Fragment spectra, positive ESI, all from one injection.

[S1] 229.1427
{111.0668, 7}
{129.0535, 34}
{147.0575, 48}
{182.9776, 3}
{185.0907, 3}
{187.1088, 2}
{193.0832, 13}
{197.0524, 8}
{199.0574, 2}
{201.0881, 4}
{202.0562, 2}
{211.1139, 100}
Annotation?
Ion formula C12H21O4+; adduct and structure open. A better scan would help confirm this. Some main peaks are unassigned, so the spectrum may be mixed. Elutes at 610 s.

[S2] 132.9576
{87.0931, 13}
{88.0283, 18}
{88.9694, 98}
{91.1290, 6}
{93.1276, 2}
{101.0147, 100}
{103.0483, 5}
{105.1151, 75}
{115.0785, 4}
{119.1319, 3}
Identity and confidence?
Likely inorganic or metal-containing ion. A better scan would help confirm this. Estimated probability 0.72. Elutes at 610 s.

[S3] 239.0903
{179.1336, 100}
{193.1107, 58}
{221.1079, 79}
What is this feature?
Ion formula C12H15O5+; adduct and structure open. A better scan would help confirm this. Some main peaks are unassigned, so the spectrum may be mixed. Elutes at 611 s.

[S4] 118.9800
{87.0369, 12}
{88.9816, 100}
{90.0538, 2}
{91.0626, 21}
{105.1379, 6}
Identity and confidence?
Likely inorganic or metal-containing ion. A better scan would help confirm this. Estimated probability 0.78. Elutes at 611 s.

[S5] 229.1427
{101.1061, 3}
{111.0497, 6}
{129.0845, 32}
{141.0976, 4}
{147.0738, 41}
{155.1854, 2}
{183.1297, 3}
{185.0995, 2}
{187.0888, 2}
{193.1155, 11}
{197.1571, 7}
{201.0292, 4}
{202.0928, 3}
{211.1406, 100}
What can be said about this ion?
Ion formula C12H21O4+; adduct and structure open. A better scan would help confirm this. Some main peaks are unassigned, so the spectrum may be mixed. Elutes at 611 s.

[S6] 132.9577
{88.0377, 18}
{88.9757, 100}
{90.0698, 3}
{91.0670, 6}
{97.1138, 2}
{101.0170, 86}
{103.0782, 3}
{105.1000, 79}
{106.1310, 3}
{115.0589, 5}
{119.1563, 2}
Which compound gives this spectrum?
Likely inorganic or metal-containing ion. A better scan would help confirm this. Estimated probability 0.75. Elutes at 611 s.

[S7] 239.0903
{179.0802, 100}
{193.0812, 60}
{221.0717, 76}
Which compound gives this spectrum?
Ion formula probably C12H15O5+. A better scan would help confirm this. Some main peaks are unassigned, so the spectrum may be mixed. Elutes at 612 s.

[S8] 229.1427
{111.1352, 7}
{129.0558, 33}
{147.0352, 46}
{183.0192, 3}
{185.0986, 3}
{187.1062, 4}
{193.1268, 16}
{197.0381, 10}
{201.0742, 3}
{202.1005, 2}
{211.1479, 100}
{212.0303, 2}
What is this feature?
Ion formula probably C12H21O4+. A better scan would help confirm this. Some main peaks are unassigned, so the spectrum may be mixed. Elutes at 612 s.

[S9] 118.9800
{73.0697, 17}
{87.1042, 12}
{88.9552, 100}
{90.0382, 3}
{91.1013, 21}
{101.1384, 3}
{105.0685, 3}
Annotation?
Likely inorganic or metal-containing ion. A better scan would help confirm this. Estimated probability 0.78. Elutes at 612 s.

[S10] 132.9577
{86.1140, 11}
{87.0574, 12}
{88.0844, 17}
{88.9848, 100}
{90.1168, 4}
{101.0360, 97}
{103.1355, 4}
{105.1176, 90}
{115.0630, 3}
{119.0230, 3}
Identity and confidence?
Likely inorganic or metal-containing ion. A better scan would help confirm this. Estimated probability 0.72. Elutes at 612 s.

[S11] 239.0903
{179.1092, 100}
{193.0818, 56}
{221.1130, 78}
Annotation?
Ion formula probably C12H15O5+. A better scan would help confirm this. Some main peaks are unassigned, so the spectrum may be mixed. Elutes at 613 s.

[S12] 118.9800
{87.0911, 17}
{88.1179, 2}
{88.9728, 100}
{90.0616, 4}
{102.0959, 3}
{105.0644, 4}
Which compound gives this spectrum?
Likely inorganic or metal-containing ion. A better scan would help confirm this. Estimated probability 0.78. Elutes at 613 s.

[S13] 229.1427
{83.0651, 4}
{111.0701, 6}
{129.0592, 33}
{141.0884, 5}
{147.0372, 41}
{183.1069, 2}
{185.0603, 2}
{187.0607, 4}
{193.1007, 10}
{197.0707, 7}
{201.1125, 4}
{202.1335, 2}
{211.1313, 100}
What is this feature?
Ion formula probably C12H21O4+. A better scan would help confirm this. Estimated probability 0.73. Elutes at 613 s.
Fragment ions: 211.1313 = C12H19O3+ loss of H2O

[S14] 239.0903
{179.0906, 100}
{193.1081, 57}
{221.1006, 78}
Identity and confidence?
Ion formula probably C12H15O5+. A better scan would help confirm this. Some main peaks are unassigned, so the spectrum may be mixed. Elutes at 614 s.

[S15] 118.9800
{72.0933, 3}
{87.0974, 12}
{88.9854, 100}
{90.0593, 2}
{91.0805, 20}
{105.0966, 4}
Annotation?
Likely inorganic or metal-containing ion. A better scan would help confirm this. Estimated probability 0.78. Elutes at 614 s.

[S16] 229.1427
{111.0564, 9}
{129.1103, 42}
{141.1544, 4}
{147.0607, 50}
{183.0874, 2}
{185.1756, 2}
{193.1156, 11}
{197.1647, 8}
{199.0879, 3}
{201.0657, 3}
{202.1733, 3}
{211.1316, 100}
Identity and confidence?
Ion C12H21O4+, likely [M+H]+ of C12H20O4; structure open. Some main peaks are unassigned, so the spectrum may be mixed. Elutes at 614 s.

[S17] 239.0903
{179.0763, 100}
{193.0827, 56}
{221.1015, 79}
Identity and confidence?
Ion formula probably C12H15O5+. A better scan would help confirm this. Some main peaks are unassigned, so the spectrum may be mixed. Elutes at 615 s.

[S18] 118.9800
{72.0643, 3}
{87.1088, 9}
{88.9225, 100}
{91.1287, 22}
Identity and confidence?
Likely inorganic or metal-containing ion. A better scan would help confirm this. Estimated probability 0.78. Elutes at 615 s.

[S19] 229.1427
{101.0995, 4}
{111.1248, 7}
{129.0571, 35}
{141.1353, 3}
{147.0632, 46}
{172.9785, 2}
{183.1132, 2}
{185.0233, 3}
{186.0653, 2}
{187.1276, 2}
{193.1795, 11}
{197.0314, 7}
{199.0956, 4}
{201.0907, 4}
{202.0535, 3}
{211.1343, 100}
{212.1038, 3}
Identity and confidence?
Ion C12H21O4+, likely [M+H]+ of C12H20O4; structure open. A better scan would help confirm this. Estimated probability 0.74. Elutes at 615 s.
Fragment ions: 211.1343 = C12H19O3+ loss of H2O

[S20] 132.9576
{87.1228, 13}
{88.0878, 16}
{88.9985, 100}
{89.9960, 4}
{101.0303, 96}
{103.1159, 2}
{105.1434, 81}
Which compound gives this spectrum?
Likely inorganic or metal-containing ion. A better scan would help confirm this. Estimated probability 0.77. Elutes at 615 s.

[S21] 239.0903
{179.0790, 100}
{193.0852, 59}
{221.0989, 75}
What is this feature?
Ion formula probably C12H15O5+. A better scan would help confirm this. Some main peaks are unassigned, so the spectrum may be mixed. Elutes at 616 s.

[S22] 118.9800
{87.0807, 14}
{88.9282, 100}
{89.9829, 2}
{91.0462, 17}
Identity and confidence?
Likely inorganic or metal-containing ion. A better scan would help confirm this. Estimated probability 0.78. Elutes at 616 s.

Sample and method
Mass spectrometer: LTQ Orbitrap Velos (Thermo Scientific)
Preparation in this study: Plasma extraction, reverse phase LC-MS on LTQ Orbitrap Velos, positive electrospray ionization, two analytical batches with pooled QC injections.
Sample: run type: pooled QC
Study: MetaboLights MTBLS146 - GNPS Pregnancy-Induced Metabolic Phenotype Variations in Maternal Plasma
